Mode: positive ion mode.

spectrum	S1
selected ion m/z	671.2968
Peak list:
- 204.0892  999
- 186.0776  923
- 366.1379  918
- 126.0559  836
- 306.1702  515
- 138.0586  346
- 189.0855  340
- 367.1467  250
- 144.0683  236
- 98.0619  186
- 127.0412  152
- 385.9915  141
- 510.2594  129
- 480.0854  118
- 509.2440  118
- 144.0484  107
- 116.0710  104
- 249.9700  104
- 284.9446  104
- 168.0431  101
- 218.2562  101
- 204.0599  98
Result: Ion formula probably C26H47N4O16+. Confidence 0.60. RT = 1.3 min.
Fragment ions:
- m/z 116.0710 C5H10NO2+
- m/z 126.0559 C6H8NO2+
- m/z 127.0412 C9H5N+•
- m/z 144.0683 C9H8N2+•
- m/z 186.0776 C8H12NO4+
- m/z 204.0892 C11H12N2O2+•
- m/z 249.9700 C2H4NO13+
- m/z 306.1702 C17H24NO4+
- m/z 366.1379 C9H24N3O12+
- m/z 510.2594 C25H38N2O9+•

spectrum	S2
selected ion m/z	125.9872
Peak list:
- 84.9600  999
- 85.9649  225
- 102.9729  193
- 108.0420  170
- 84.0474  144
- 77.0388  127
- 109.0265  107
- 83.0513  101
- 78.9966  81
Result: Reads as calcium adduct ion (CaC3H4NO2+). Confidence 0.65. RT = 1.5 min

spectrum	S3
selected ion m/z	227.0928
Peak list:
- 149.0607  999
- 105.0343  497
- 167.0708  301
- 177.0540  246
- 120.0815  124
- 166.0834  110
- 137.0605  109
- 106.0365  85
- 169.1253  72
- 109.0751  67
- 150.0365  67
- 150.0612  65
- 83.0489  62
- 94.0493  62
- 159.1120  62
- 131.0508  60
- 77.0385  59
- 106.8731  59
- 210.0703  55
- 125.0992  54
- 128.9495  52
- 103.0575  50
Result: Precursor loses C2H4O2 to 167.0708. Tentative formulas, best first: C11H15O5+ (score 0.80, explains 48%). Top candidate: [M+H]+ of C11H14O5. If C11H15O5+: fragment formulas: 167.0708 C9H11O3+, 149.0607 C9H9O2+, 137.0605 C8H9O2+, 105.0343 C7H5O+, 83.0489 C5H7O+, 77.0385 C6H5+. RT = 1.2 min

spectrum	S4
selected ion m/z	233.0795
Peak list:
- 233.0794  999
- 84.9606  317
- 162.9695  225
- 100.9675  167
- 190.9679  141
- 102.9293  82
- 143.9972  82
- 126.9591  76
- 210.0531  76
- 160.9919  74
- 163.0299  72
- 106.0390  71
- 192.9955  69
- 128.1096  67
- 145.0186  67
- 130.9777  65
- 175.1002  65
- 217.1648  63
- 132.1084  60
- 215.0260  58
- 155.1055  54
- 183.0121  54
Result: Composition C11H14NaO4+; not identified further. This ion alone may not settle the call. RT = 1.3 min

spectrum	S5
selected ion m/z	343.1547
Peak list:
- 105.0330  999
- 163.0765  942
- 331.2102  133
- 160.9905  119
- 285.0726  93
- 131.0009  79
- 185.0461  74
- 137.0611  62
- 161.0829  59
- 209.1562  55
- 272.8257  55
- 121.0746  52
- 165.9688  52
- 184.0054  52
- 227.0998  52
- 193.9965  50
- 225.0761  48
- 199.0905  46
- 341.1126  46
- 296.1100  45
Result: [M+H]+ of C20H22O5; probably Di(propylene glycol) dibenzoate, CC(COCC(C)OC(=O)c1ccccc1)OC(=O)c1ccccc1 or a near isomer. Class: Benzene and substituted derivatives. Confidence 0.72. RT = 1.3 min.
Fragment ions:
- m/z 105.0330 C7H5O+
- m/z 137.0611 C8H9O2+
- m/z 163.0765 C10H11O2+
- m/z 185.0461 C8H9O5+
- m/z 225.0761 C11H13O5+
Possible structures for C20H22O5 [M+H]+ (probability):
- Di(propylene glycol) dibenzoate, CC(COCC(C)OC(=O)c1ccccc1)OC(=O)c1ccccc1 (0.35)
- 2-(2-benzoyloxypropoxy)propyl benzoate, CC(COC(=O)c1ccccc1)OCC(C)OC(=O)c1ccccc1 (0.21)
- 3-(3-benzoyloxypropoxy)propyl benzoate, O=C(OCCCOCCCOC(=O)c1ccccc1)c1ccccc1 (0.10)
- 3-(2-benzoyloxypropoxy)propyl benzoate, CC(COCCCOC(=O)c1ccccc1)OC(=O)c1ccccc1 (0.05)
- other (0.29)

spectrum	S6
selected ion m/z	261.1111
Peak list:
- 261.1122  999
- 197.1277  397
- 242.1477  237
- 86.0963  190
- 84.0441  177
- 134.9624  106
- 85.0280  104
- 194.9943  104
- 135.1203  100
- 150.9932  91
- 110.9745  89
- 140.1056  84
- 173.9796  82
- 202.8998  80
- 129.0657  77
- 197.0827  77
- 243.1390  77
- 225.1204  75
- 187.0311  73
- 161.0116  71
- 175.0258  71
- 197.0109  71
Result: By mass alone: 129.0657 C5H9N2O2+, 86.0963 C5H12N+, 85.0280 C4H5O2+, 84.0441 C4H6NO+. Commonly read as 86.0963 (leucine or isoleucine immonium), 84.0441 (glutamate or glutamine fragment), though other structures fit. RT = 1.4 min

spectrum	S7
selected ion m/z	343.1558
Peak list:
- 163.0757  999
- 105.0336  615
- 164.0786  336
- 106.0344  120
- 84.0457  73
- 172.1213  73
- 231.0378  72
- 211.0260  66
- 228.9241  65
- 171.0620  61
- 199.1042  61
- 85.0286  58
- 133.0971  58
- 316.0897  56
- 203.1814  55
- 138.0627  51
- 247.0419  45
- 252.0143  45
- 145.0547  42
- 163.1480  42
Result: [M+H]+ of C20H22O5; a weak lead is Di(propylene glycol) dibenzoate, CC(COCC(C)OC(=O)c1ccccc1)OC(=O)c1ccccc1 or something close to it. This scan alone may not settle the call. Confidence 0.65. RT = 1.3 min.
Fragment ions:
- m/z 85.0286 C4H5O2+
- m/z 105.0336 C7H5O+
- m/z 163.0757 C10H11O2+
- m/z 163.1480 C12H19+
Possible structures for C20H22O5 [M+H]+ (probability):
- Di(propylene glycol) dibenzoate, CC(COCC(C)OC(=O)c1ccccc1)OC(=O)c1ccccc1 (0.38)
- 2-(2-benzoyloxypropoxy)propyl benzoate, CC(COC(=O)c1ccccc1)OCC(C)OC(=O)c1ccccc1 (0.21)
- 3-(3-benzoyloxypropoxy)propyl benzoate, O=C(OCCCOCCCOC(=O)c1ccccc1)c1ccccc1 (0.09)
- other (0.32)

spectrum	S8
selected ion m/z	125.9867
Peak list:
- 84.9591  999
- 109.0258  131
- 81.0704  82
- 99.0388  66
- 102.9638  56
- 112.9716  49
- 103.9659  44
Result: Likely inorganic or metal-containing ion. Confidence 0.80. RT = 1.5 min

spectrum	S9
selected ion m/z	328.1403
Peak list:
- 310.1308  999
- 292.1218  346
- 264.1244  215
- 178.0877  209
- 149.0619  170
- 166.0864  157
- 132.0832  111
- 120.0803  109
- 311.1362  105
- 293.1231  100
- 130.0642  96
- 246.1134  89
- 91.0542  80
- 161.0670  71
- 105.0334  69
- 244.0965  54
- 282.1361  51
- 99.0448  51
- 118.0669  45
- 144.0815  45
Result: [M+H]+ of C15H21NO7; a weak lead is O=CC(NC(Cc1ccccc1)C(=O)O)C(O)C(O)C(O)CO or something close to it. Confidence 0.58. RT = 1.3 min.
Fragment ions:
- m/z 91.0542 C7H7+
- m/z 99.0448 C5H7O2+
- m/z 105.0334 C7H5O+
- m/z 120.0803 C8H10N+
- m/z 144.0815 C10H10N+
- m/z 166.0864 C9H12NO2+
- m/z 178.0877 C10H12NO2+
- m/z 244.0965 C14H14NO3+
- m/z 246.1134 C14H16NO3+
- m/z 264.1244 C14H18NO4+
- m/z 282.1361 C14H20NO5+
- m/z 310.1308 C15H20NO6+
Possible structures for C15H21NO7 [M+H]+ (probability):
- O=CC(NC(Cc1ccccc1)C(=O)O)C(O)C(O)C(O)CO (0.43)
- other (0.57)

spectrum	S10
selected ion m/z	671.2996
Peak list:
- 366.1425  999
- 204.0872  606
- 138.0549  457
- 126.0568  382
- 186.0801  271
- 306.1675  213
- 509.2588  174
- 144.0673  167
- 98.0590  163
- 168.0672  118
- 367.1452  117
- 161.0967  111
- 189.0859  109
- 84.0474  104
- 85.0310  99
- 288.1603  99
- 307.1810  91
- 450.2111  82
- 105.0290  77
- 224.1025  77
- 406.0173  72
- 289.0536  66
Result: Ion formula probably C26H47N4O16+. Confidence 0.58. RT = 1.2 min.
Fragment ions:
- m/z 105.0290 C2H5N2O3+
- m/z 138.0549 C7H8NO2+
- m/z 161.0967 C11H13O+
- m/z 186.0801 C11H10N2O+•
- m/z 204.0872 C8H14NO5+
- m/z 224.1025 C10H14N3O3+
- m/z 288.1603 C17H22NO3+
- m/z 289.0536 C6H13N2O11+
- m/z 306.1675 C12H24N3O6+
- m/z 307.1810 C20H23N2O+
- m/z 366.1425 C14H24NO10+
Possible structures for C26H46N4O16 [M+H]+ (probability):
- CC(=O)NC1C(OCCNC(=O)COCCOCC(=O)NCCOC2OC(CO)C(O)C(O)C2NC(C)=O)OC(CO)C(O)C1O (0.20)
- CC(=O)NC1C(OCCOCC(=O)NCCNC(=O)COCCOC2OC(CO)C(O)C(O)C2NC(C)=O)OC(CO)C(O)C1O (0.07)
- other (0.73)

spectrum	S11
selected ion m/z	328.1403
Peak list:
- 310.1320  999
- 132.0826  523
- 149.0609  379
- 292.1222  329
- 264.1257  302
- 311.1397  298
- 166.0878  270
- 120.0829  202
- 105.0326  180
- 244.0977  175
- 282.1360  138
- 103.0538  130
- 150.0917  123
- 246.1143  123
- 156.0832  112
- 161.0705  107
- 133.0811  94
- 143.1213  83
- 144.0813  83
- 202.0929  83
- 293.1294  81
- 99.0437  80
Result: C15H22NO7+; most likely C15H21NO7 as [M+H]+. No structure assigned. RT = 1.3 min

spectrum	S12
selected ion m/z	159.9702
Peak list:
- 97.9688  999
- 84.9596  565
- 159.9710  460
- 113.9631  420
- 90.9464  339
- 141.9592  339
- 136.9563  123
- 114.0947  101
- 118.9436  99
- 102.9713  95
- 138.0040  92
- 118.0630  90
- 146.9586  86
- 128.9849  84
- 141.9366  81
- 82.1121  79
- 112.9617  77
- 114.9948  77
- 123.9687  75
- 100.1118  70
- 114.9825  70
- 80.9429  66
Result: Likely inorganic or metal-containing ion. Confidence 0.65. RT = 1.3 min

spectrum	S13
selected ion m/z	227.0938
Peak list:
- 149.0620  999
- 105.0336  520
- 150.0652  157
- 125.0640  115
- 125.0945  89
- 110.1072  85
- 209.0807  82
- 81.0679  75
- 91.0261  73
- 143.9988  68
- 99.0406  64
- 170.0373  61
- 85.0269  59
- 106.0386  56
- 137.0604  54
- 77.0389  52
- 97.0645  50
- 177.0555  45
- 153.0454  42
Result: Composition C11H15O5+; not identified further. This scan alone may not settle the call. Some main peaks are unassigned, so the spectrum may be mixed. RT = 1.2 min

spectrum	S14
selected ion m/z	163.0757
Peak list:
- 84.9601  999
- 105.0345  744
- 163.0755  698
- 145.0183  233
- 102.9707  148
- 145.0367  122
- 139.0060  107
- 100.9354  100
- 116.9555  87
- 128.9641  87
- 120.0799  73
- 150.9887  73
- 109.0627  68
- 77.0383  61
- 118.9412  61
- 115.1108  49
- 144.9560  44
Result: Composition C10H11O2+; not identified further. RT = 1.4 min

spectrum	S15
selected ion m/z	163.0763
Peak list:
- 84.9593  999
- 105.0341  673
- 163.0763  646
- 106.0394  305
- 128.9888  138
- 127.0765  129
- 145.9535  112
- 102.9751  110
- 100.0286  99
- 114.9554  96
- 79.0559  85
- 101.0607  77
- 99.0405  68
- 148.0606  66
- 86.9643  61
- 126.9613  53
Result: Composition C10H11O2+; not identified further. May be an in-source fragment. Some main peaks are unassigned, so the spectrum may be mixed. RT = 1.4 min

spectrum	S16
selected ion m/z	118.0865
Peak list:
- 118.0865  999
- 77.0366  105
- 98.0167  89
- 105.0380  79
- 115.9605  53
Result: Composition C5H12NO2+; not identified further. RT = 1.4 min

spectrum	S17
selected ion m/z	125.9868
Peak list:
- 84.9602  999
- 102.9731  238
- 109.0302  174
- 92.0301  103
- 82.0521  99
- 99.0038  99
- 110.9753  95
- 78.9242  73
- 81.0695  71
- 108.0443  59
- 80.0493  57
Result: Reads as calcium adduct ion (CaC3H4NO2+). Confidence 0.65. RT = 1.4 min

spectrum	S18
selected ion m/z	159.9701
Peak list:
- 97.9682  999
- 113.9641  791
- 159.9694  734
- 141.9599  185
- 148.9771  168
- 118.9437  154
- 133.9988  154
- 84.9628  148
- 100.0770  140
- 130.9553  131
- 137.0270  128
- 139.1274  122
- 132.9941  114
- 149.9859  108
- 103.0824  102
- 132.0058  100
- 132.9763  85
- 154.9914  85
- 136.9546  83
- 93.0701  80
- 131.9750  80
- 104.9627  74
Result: Ion formula probably C4H2NO4S+. This scan alone may not settle the call. RT = 1.3 min

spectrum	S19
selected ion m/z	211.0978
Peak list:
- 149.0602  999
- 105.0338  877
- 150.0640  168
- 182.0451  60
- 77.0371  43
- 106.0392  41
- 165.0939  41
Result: [M+H]+ of C11H14O4, probably 2-(2-Hydroxyethoxy)ethyl benzoate, O=C(OCCOCCO)c1ccccc1. Class: Benzene and substituted derivatives. This scan alone may not settle the call. Confidence 0.77. RT = 1.5 min.
Fragment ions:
- m/z 105.0338 C7H5O+ benzoyl
- m/z 149.0602 C9H9O2+ (*CCOC(=O)c1ccccc1)
Possible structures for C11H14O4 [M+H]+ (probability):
- 2-(2-Hydroxyethoxy)ethyl benzoate, O=C(OCCOCCO)c1ccccc1 (0.77)
- other (0.23)

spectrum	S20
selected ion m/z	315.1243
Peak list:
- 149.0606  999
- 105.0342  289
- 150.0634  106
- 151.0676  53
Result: [M+H]+ of C18H18O5; best candidate, uncertain: Diethylene glycol dibenzoate, O=C(OCCOCCOC(=O)c1ccccc1)c1ccccc1. This ion alone may not settle the call. Confidence 0.56. RT = 1.2 min.
Fragment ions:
- m/z 105.0342 C7H5O+
- m/z 149.0606 C9H9O2+

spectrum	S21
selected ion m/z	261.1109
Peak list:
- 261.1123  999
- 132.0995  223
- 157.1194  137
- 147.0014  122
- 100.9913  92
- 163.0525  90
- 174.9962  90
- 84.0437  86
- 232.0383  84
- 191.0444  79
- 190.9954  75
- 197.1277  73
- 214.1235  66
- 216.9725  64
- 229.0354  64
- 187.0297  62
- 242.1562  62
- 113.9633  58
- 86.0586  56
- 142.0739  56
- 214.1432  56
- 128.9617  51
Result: Ion formula probably C13H18NaO4+. This ion alone may not settle the call. RT = 1.4 min

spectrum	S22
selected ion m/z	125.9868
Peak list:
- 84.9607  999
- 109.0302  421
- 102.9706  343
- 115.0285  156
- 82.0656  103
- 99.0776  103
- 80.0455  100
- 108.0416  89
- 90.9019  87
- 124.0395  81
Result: Reads as calcium adduct ion (CaC3H4NO2+). Confidence 0.65. RT = 1.3 min

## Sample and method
Organism or sample type: Homo sapiens
MS platform: maXis
Preparation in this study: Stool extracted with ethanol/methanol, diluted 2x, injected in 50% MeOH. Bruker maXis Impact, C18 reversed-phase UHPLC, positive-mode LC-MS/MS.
Treatment: antibiotic use within <1 week
Clinical group: born by C-section
Material: stool
Extract: 90% EtOH
Data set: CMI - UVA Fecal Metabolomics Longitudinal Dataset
